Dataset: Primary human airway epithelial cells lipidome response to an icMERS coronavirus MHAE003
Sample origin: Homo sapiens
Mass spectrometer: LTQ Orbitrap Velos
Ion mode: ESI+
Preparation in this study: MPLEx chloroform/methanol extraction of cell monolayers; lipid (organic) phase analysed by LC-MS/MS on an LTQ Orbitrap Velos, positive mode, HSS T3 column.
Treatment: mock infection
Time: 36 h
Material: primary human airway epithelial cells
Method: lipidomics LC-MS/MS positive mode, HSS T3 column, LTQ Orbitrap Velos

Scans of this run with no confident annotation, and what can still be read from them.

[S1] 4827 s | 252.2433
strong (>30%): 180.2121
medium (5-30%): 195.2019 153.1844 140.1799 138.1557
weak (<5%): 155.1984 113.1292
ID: Ion formula C15H30N3+; adduct and structure open. This scan alone may not settle the call. Much of the strong signal is not assigned to this ion.

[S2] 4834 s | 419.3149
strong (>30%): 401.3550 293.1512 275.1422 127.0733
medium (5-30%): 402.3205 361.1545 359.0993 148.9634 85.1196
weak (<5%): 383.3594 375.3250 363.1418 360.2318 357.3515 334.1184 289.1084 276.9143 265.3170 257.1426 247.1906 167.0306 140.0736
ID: Ion formula probably C26H43O4+. This scan alone may not settle the call. Much of the strong signal is not assigned to this ion.

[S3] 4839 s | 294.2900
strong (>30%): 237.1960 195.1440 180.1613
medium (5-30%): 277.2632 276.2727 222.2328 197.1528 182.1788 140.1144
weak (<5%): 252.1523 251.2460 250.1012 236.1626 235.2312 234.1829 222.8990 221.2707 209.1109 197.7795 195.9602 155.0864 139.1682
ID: C18H36N3+; most likely C18H35N3 as [M+H]+. No structure assigned. This scan alone may not settle the call. Estimated probability 0.81.
Peak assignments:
  277.2632 C18H33N2+

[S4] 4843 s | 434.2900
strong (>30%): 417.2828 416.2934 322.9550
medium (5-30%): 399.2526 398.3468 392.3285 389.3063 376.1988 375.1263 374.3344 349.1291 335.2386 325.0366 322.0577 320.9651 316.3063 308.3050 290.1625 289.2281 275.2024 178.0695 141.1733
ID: Ion formula probably C25H40NO5+. Much of the strong signal is not assigned to this ion.

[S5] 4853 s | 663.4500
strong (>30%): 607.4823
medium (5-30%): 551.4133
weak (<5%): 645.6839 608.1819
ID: Ion formula C42H64O4P+; adduct and structure open. This scan alone may not settle the call. Much of the strong signal is not assigned to this ion.

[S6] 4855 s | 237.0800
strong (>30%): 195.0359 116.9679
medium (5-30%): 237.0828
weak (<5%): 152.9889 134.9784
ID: Reads as calcium adduct ion (CaC8H21O3S+). Estimated probability 0.93.

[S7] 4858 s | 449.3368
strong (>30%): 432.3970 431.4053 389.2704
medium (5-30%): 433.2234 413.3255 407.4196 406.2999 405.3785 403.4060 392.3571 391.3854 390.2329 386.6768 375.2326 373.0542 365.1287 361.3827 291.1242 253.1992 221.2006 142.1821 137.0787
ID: Ion formula probably C26H45N2O4+. This scan alone may not settle the call. Much of the strong signal is not assigned to this ion.

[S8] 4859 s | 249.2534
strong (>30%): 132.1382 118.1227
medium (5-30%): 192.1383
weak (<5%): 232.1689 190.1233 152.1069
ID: By mass alone: 132.1382 C7H18NO+, 118.1227 C6H16NO+.

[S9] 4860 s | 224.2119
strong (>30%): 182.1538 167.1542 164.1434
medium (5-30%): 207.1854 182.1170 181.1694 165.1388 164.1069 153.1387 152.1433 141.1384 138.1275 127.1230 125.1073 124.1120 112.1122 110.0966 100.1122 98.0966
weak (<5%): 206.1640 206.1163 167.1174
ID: C13H26N3+; most likely C13H25N3 as [M+H]+. No structure assigned. Estimated probability 0.87.
Chance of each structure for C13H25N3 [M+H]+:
  CC(C)C1N2CC3(C)CN1CC(C)(C2)C3N (11%)
  other (89%)
Peak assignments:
  98.0966 C6H12N+
  100.1122 C6H14N+
  110.0966 C7H12N+
  112.1122 C7H14N+
  124.1120 C8H14N+
  125.1073 C7H13N2+
  127.1230 C7H15N2+
  138.1275 C9H16N+
  141.1384 C8H17N2+
  152.1433 C10H18N+
  153.1387 C9H17N2+
  164.1434 C11H18N+
  165.1388 C10H17N2+
  167.1542 C10H19N2+
  181.1694 C11H21N2+
  207.1854 C13H23N2+

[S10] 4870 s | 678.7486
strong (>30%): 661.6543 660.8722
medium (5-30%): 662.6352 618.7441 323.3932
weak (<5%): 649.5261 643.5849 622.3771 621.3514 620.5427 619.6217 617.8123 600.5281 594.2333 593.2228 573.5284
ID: Likely inorganic or metal-containing ion. This scan alone may not settle the call. Estimated probability 0.67.

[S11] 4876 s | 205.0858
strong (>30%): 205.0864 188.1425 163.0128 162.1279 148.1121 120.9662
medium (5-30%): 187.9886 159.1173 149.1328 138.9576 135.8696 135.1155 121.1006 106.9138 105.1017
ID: Unknown.

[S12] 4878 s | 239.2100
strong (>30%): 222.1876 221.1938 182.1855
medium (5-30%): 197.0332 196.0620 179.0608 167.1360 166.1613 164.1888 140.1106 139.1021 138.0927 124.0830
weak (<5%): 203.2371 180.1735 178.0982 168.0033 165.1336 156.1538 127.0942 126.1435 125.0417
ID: Ion formula C14H27N2O+; adduct and structure open. This scan alone may not settle the call. Much of the strong signal is not assigned to this ion.

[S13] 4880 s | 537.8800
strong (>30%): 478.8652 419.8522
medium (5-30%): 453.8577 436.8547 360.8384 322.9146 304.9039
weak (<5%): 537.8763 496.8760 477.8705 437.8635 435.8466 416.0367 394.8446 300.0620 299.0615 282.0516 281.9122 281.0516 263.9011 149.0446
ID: Likely inorganic or metal-containing ion. Estimated probability 0.80.

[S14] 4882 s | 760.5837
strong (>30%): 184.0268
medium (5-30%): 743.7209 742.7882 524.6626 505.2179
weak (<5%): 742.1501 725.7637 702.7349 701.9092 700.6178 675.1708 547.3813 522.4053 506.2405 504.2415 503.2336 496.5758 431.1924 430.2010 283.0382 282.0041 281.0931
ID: Ion formula probably C42H83NO8P+. This scan alone may not settle the call.

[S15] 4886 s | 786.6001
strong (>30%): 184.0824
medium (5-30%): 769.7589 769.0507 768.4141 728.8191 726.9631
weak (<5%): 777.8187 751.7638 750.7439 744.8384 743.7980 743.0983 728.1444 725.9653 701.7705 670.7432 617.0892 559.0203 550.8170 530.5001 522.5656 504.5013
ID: Ion formula probably C44H85NO8P+.

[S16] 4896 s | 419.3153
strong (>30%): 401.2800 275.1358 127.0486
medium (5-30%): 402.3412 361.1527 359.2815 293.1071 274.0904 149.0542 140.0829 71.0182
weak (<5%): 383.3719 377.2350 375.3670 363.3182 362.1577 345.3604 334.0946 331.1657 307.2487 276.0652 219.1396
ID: Ion formula probably C26H43O4+. This scan alone may not settle the call. Much of the strong signal is not assigned to this ion.

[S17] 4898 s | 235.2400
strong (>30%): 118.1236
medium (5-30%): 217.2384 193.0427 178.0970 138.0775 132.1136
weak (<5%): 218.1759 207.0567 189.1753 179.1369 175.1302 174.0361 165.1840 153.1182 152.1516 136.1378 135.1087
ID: The ion at 118.1236 would be the monomer if this is a proton-bound dimer. By mass alone: 118.1236 C6H16NO+.

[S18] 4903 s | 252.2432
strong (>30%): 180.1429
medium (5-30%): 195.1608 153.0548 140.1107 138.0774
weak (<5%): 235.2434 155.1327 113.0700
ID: Ion formula C15H30N3+; adduct and structure open. This scan alone may not settle the call. Much of the strong signal is not assigned to this ion.

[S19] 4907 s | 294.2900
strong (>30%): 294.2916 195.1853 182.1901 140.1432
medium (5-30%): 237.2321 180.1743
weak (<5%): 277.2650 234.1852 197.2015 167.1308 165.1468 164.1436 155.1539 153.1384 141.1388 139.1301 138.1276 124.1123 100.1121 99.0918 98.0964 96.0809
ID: C18H36N3+; most likely C18H35N3 as [M+H]+. No structure assigned. Estimated probability 0.87.
Peak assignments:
  100.1121 C6H14N+
  138.1276 C9H16N+
  140.1432 C9H18N+
  180.1743 C12H22N+
  182.1901 C12H24N+
  195.1853 C12H23N2+
  237.2321 C15H29N2+
  294.2916 C18H36N3+ (precursor)

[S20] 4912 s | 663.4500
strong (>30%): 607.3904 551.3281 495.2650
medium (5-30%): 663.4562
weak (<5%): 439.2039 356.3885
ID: Likely Tris(2,4-di-tert-butylphenyl)phosphate, CC(C)(C)c1ccc(OP(=O)(Oc2ccc(C(C)(C)C)cc2C(C)(C)C)Oc2ccc(C(C)(C)C)cc2C(C)(C)C)c(C(C)(C)C)c1 (C42H63O4P, [M+H]+). Estimated probability 0.80.
Chance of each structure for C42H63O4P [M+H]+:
  Tris(2,4-di-tert-butylphenyl)phosphate, CC(C)(C)c1ccc(OP(=O)(Oc2ccc(C(C)(C)C)cc2C(C)(C)C)Oc2ccc(C(C)(C)C)cc2C(C)(C)C)c(C(C)(C)C)c1 (80%)
  tris(3,5-ditert-butylphenyl) phosphate, CC(C)(C)c1cc(OP(=O)(Oc2cc(C(C)(C)C)cc(C(C)(C)C)c2)Oc2cc(C(C)(C)C)cc(C(C)(C)C)c2)cc(C(C)(C)C)c1 (4%)
  other (16%)
Peak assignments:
  439.2039 C26H32O4P+
  495.2650 C30H40O4P+
  551.3281 C34H48O4P+
  607.3904 C38H56O4P+
  663.4562 C42H64O4P+ (precursor)

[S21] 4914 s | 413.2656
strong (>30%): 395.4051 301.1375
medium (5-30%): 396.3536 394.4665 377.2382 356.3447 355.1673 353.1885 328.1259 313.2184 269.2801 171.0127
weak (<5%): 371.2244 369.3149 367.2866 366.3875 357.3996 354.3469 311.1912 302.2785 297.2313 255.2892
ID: Ion formula probably C24H38NaO4+.

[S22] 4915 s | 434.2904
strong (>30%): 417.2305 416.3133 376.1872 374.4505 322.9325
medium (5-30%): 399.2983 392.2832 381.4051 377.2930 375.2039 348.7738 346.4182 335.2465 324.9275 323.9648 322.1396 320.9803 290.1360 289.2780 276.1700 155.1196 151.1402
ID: Ion formula probably C25H40NO5+. This scan alone may not settle the call. Much of the strong signal is not assigned to this ion.
